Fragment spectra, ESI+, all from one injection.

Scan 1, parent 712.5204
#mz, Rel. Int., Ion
185.1533, 100.0, C11H21O2+
283.2626, 30.8, C18H35O2+
89.0601, 14.2, C4H9O2+
186.1566, 13.0, 
133.0858, 7.7, 
87.0445, 6.4, C4H7O2+
85.1016, 4.2, C6H13+
Interpretation: [M+NH4]+ of C36H70O12; a weak lead is CCCCCCCCC(=O)OCCOCCOCCOCCOCCOCCOCCOCCOCCOC(=O)CCCCCCCC or something close to it. Confidence 0.52. Retention time: 5.9 min.
Possible structures for C36H70O12 [M+NH4]+ (probability): CCCCCCCCC(=O)OCCOCCOCCOCCOCCOCCOCCOCCOCCOC(=O)CCCCCCCC, p=39% | CCCCCCCCCC(=O)OCCOCCOCCOCCOCCOCCOCCOCCOCCOC(=O)CCCCCCC, p=9% | other, p=52%

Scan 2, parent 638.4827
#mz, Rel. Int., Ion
185.1534, 100.0, C11H21O2+
199.1690, 97.1, C12H23O2+
297.2782, 15.4, C19H37O2+
200.1723, 12.8, 
186.1567, 11.8, 
157.1221, 5.2, C9H17O2+
227.2000, 5.0, C14H27O2+
89.0601, 4.6, C4H9O2+
Interpretation: [M+NH4]+ of C33H64O10; a weak lead is CCCCCCCCCC(=O)OCCOCCOCCOCCOCCOCCOCCOC(=O)CCCCCCCC or something close to it. Confidence 0.50. Retention time: 5.9 min.
Possible structures for C33H64O10 [M+NH4]+ (probability): CCCCCCCCCC(=O)OCCOCCOCCOCCOCCOCCOCCOC(=O)CCCCCCCC, p=11% | other, p=89%

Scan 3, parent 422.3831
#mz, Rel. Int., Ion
89.0601, 100.0, 
133.0858, 41.6, 
195.1224, 38.9, C8H19O5+
405.3568, 24.7, C23H49O5+ (loss of NH3)
85.1016, 16.0, C6H13+
177.1119, 9.6, 
406.3603, 8.2, 
107.0705, 6.9, C4H11O3+
151.0963, 6.5, C6H15O4+
90.0634, 4.7, 
Interpretation: [M+NH4]+ of C23H48O5; a weak lead is 2-[2-[2-(2-pentadecoxyethoxy)ethoxy]ethoxy]ethanol, CCCCCCCCCCCCCCCOCCOCCOCCOCCO or something close to it. Confidence 0.53. Retention time: 5.9 min.
Possible structures for C23H48O5 [M+NH4]+ (probability): 2-[2-[2-(2-pentadecoxyethoxy)ethoxy]ethoxy]ethanol, CCCCCCCCCCCCCCCOCCOCCOCCOCCO, p=53% | other, p=47%

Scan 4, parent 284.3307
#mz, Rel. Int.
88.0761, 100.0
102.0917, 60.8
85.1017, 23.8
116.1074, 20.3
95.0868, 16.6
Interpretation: Fragments with one fitting formula: 85.1017 C6H13+. Retention time: 5.9 min.

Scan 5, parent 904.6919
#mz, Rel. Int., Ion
173.1534, 100.0, C10H21O2+
115.1119, 63.4, C7H15O+
117.0911, 41.8, C6H13O2+
89.0601, 15.0, C4H9O2+
174.1568, 11.6, 
101.0964, 10.9, C6H13O+
231.1950, 10.7, C13H27O3+
175.1327, 8.5, C9H19O3+
447.3463, 7.7, C28H47O4+
87.0444, 7.4, C4H7O2+
Interpretation: Best ion formula, uncertain: C46H98NO15+. Confidence 0.66. Retention time: 5.9 min.
Possible structures for C46H94O15 [M+NH4]+ (probability): CCCCOCC(C)OCC(C)OCC(C)OCC(C)OCC(C)OCC(C)OCC(C)OCC(C)OCC(C)OCC(C)OCC(C)OCC(C)OCC(C)OCC(C)O, p=43% | CCCCOC(C)COC(C)COC(C)COC(C)COC(C)COC(C)COC(C)COC(C)COC(C)COC(C)COC(C)COC(C)COC(C)COC(C)CO, p=9% | other, p=48%

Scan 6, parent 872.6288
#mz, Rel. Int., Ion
171.1376, 100.0, C10H19O2+
227.2001, 96.2, C14H27O2+
228.2034, 14.9, 
199.1689, 13.6, C12H23O2+
172.1409, 10.7, 
Interpretation: [M+NH4]+ of C44H86O15; probably CCCCCCCCCCCC(=O)OCCOCCOCCOCCOCCOCCOCCOCCOCCOCCOCCOCCOC(=O)CCCCCCC or a near isomer. Confidence 0.75. Retention time: 5.9 min.
Possible structures for C44H86O15 [M+NH4]+ (probability): CCCCCCCCCCCC(=O)OCCOCCOCCOCCOCCOCCOCCOCCOCCOCCOCCOCCOC(=O)CCCCCCC, p=75% | CCCCCCCCCCCC(=O)OCCOCCOCCOCCOCCOCCOCCOCCOCCOCCOCCOCCOC(=O)C(CC)CCCC, p=3% | other, p=22%

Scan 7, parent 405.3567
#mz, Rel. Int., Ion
89.0601, 100.0, 
133.0858, 39.3, 
195.1224, 27.6, C8H19O5+
85.1017, 15.1, C6H13+
151.0963, 8.8, C6H15O4+
177.1119, 7.7, 
107.0705, 7.6, C4H11O3+
405.3574, 5.7, C23H49O5+ (precursor)
90.0643, 5.2, 
87.0445, 4.6, C4H7O2+
Interpretation: [M+H]+ of C23H48O5; a weak lead is 2-[2-[2-(2-pentadecoxyethoxy)ethoxy]ethoxy]ethanol, CCCCCCCCCCCCCCCOCCOCCOCCOCCO or something close to it. Confidence 0.69. Retention time: 5.9 min.
Possible structures for C23H48O5 [M+H]+ (probability): 2-[2-[2-(2-pentadecoxyethoxy)ethoxy]ethoxy]ethanol, CCCCCCCCCCCCCCCOCCOCCOCCOCCO, p=69% | other, p=31%

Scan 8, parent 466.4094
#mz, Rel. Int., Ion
89.0601, 100.0, 
133.0858, 57.8, 
239.1485, 26.5, C10H23O6+
449.3828, 22.2, C25H53O6+ (loss of NH3)
85.1016, 17.5, C6H13+
177.1118, 11.6, 
450.3861, 8.0, 
90.0634, 5.0, 
151.0963, 4.5, C6H15O4+
97.1015, 4.5, C7H13+
Interpretation: [M+NH4]+ of C25H52O6; a weak lead is CCCCCCCCCCCCCCCOCCOCCOCCOCCOCCO or something close to it. Confidence 0.54. Retention time: 5.9 min.
Possible structures for C25H52O6 [M+NH4]+ (probability): CCCCCCCCCCCCCCCOCCOCCOCCOCCOCCO, p=54% | other, p=46%

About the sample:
Listed for the study as a whole: Homo sapiens, environmental samples
Mass spectrometer: Orbitrap (Q-Exactive)
Preparation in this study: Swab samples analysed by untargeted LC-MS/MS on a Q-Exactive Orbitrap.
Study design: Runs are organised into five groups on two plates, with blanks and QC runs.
Sample metadata: material: swab
